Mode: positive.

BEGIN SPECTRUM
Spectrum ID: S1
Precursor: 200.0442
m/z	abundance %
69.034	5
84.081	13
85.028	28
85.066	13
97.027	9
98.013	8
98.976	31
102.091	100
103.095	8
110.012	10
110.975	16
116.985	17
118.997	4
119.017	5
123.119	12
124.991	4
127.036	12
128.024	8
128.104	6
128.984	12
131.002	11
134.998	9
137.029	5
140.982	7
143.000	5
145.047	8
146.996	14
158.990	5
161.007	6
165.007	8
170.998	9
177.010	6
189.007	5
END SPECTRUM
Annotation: No annotation. Eluted at 19 s.

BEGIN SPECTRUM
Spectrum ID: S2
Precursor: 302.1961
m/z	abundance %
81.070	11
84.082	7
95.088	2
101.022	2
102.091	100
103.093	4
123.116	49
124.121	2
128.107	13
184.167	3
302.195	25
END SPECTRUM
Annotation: Tentatively CC1(C)CC(OC(=O)CCC(=O)O)CC(C)(C)N1CCO (C15H27NO5, [M+H]+). (p = 0.66). Eluted at 50 s.
Ranked candidates for C15H27NO5 [M+H]+: CC1(C)CC(OC(=O)CCC(=O)O)CC(C)(C)N1CCO (0.66) | CC1(C)CC(O)CC(C)(C)N1CCOC(=O)CCC(=O)O (0.05) | CCON1C(C)(C)CC(OC(=O)CCC(=O)O)CC1(C)C (0.04) | CC(O)N1C(C)(C)CC(OC(=O)CCC(=O)O)CC1(C)C (0.03) | other (0.22)
Peaks: 81.070 C6H9+ | 102.091 C5H12NO+ | 123.116 C9H15+ | 128.107 C7H14NO+ | 302.195 C15H28NO5+ (precursor)

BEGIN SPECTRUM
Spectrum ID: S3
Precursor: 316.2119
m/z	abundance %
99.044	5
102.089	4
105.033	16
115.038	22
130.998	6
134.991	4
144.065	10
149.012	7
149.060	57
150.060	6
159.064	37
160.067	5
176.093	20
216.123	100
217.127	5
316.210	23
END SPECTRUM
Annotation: [M+H]+ of C16H29NO5; a weak lead is COC(=O)CCC(=O)OCCN1C(C)(C)CC(O)CC1(C)C or something close to it. (p = 0.52). Eluted at 96 s.
Ranked candidates for C16H29NO5 [M+H]+: COC(=O)CCC(=O)OCCN1C(C)(C)CC(O)CC1(C)C (0.41) | C=C(CC(=O)OC)OOCCN1C(C)(C)CC(O)CC1(C)C (0.07) | COC(=O)CCC(=O)OCCN1C(C)(C)CCC(O)C1(C)C (0.05) | other (0.47)
Peaks: 99.044 C5H7O2+ | 105.033 C7H5O+ | 115.038 C5H7O3+ | 130.998 C4H3O5+ | 144.065 C6H10NO3+ | 149.060 C9H9O2+ | 159.064 C7H11O4+ | 216.123 C10H18NO4+ | 316.210 C16H30NO5+ (precursor)

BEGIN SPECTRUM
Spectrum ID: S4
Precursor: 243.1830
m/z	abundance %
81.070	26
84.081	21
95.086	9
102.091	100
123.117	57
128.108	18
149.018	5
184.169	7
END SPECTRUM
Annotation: By mass alone: 123.117 C9H15+, 102.091 C5H12NO+, 81.070 C6H9+. Eluted at 120 s.

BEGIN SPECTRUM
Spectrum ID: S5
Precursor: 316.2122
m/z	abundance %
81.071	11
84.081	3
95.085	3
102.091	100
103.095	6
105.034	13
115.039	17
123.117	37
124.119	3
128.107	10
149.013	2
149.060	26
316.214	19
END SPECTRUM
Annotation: Ion C16H30NO5+, likely [M+H]+ of C16H29NO5; structure open. Likely class: Fatty Acyls. (p = 0.89). Eluted at 158 s.
Ranked candidates for C16H29NO5 [M+H]+: COC(=O)CCC(=O)OCCN1C(C)(C)CC(O)CC1(C)C (0.21) | COC(=O)CCC(=O)OC1CC(C)(C)N(CCO)C(C)(C)C1 (in silico) (0.06) | other (0.73)
Peaks: 81.071 C6H9+ | 102.091 C5H12NO+ | 105.034 C7H5O+ | 115.039 C5H7O3+ | 123.117 C9H15+ | 128.107 C7H14NO+ | 149.060 C9H9O2+ | 316.214 C16H30NO5+ (precursor)

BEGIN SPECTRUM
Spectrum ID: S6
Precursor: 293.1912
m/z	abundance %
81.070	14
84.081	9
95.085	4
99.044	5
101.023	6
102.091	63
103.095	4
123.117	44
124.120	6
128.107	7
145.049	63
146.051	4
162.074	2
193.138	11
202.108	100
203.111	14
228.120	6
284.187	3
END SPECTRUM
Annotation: By mass alone: 123.117 C9H15+, 102.091 C5H12NO+, 84.081 C5H10N+, 81.070 C6H9+. Eluted at 189 s.

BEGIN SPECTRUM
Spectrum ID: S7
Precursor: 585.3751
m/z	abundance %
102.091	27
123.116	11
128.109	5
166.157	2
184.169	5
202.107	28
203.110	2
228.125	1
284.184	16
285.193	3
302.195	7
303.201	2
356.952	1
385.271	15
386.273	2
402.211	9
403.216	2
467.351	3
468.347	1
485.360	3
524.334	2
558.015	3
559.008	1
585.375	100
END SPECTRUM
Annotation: Ion C30H53N2O9+, likely [M+H]+ of C30H52N2O9; structure open. (p = 0.72). Eluted at 189 s.
Peaks: 102.091 C5H12NO+ | 123.116 C9H15+ | 184.169 C11H22NO+ | 202.107 C9H16NO4+ | 302.195 C15H28NO5+ | 385.271 C20H37N2O5+ | 402.211 C19H32NO8+ | 585.375 C30H53N2O9+ (precursor)

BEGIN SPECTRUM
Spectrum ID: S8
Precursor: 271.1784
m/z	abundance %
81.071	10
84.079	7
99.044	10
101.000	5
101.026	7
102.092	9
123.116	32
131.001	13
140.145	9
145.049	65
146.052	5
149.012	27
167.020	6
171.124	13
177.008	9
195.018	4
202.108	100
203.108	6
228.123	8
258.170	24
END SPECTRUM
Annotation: Unassigned. Eluted at 192 s.

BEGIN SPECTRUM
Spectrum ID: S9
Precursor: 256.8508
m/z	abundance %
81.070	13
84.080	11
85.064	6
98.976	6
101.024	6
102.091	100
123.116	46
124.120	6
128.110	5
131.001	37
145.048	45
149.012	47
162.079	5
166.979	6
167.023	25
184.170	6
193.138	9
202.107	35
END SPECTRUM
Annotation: Not annotated. Eluted at 203 s.

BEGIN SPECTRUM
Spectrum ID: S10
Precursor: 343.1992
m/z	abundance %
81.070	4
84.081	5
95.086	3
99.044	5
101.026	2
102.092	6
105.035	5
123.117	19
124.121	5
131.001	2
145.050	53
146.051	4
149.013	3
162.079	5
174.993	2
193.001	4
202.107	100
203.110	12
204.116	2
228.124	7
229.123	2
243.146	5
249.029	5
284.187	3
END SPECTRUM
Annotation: By mass alone: 123.117 C9H15+, 102.092 C5H12NO+, 84.081 C5H10N+. Eluted at 205 s.

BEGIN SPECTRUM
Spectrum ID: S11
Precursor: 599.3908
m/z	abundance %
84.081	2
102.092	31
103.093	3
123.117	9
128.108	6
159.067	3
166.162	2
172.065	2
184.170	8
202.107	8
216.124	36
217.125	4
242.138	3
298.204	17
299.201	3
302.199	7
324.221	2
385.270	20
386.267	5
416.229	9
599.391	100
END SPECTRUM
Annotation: By mass alone: 123.117 C9H15+, 102.092 C5H12NO+, 84.081 C5H10N+. Eluted at 209 s.

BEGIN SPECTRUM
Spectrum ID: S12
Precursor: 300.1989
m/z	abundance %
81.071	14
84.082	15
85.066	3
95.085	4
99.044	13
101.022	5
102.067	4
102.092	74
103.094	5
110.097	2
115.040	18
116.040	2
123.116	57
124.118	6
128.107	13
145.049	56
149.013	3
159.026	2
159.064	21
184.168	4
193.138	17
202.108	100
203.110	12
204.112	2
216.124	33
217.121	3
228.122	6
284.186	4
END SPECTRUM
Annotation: Reads as magnesium adduct ion (MgC12H31NO4Na+). (p = 0.56). Eluted at 210 s.

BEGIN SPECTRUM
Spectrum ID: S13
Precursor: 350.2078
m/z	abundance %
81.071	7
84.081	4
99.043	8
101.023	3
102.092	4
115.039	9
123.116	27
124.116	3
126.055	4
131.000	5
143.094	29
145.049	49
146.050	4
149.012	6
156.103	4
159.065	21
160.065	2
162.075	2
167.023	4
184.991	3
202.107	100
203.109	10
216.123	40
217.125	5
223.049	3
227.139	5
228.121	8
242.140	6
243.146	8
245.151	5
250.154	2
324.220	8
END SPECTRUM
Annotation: By mass alone: 145.049 C6H9O4+, 123.116 C9H15+, 115.039 C5H7O3+. Ranked ion formulas (unconfirmed): C18H28N3O4+, score 0.20; C16H33NO5P+, score 0.08. Eluted at 221 s.

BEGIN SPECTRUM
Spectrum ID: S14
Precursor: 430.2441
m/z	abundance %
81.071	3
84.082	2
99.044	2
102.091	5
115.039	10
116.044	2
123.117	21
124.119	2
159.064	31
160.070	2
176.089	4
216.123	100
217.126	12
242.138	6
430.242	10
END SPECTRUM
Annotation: [M+H]+ of C21H35NO8, probably COC(=O)CCC(=O)OCCN1C(C)(C)CC(OC(=O)CCC(=O)OC)CC1(C)C. Likely class: Carboxylic acids and derivatives. (p = 0.78). Eluted at 234 s.
Ranked candidates for C21H35NO8 [M+H]+: COC(=O)CCC(=O)OCCN1C(C)(C)CC(OC(=O)CCC(=O)OC)CC1(C)C (0.78) | other (0.22)
Peaks: 102.091 C5H12NO+ | 115.039 C5H7O3+ | 123.117 C9H15+ | 159.064 C7H11O4+ | 216.123 C10H18NO4+ | 242.138 C12H20NO4+ | 430.242 C21H36NO8+ (precursor)

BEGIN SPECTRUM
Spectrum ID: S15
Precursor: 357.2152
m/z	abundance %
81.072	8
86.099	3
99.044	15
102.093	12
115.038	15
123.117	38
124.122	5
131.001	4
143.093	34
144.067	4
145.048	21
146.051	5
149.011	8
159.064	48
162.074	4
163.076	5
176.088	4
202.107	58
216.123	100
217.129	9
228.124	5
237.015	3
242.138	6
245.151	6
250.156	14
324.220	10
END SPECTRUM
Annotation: Reads as magnesium adduct ion (MgC17H34N2O2Cl+). (p = 0.51). Eluted at 239 s.

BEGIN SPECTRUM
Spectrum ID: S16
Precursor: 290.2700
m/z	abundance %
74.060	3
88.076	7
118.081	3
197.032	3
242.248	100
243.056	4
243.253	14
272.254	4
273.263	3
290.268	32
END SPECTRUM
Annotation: Ion C16H36NO3+, likely [M+H]+ of C16H35NO3; structure open. Likely class: Organonitrogen compounds. (p = 0.81). Eluted at 350 s.
Ranked candidates for C16H35NO3 [M+H]+: N,N-bis(2-hydroxyethyl)dodecan-1-amine oxide, CCCCCCCCCCCC[N+]([O-])(CCO)CCO (0.46) | other (0.54)
Peaks: 88.076 C4H10NO+ | 242.248 C15H32NO+ (CH4O2 lost) | 290.268 C16H36NO3+ (precursor)

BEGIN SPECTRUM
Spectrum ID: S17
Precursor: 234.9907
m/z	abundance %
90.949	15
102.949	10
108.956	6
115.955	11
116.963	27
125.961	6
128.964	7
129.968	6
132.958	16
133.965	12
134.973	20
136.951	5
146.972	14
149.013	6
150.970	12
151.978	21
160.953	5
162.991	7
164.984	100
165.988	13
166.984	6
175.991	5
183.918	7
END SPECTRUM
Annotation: Reads as inorganic or metal-containing ion. (p = 0.80). Eluted at 814 s.

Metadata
Acquired on: maXis
Run type: blank
Method: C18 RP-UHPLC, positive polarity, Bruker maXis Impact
Title: GFOP - Food - Plate5 meat
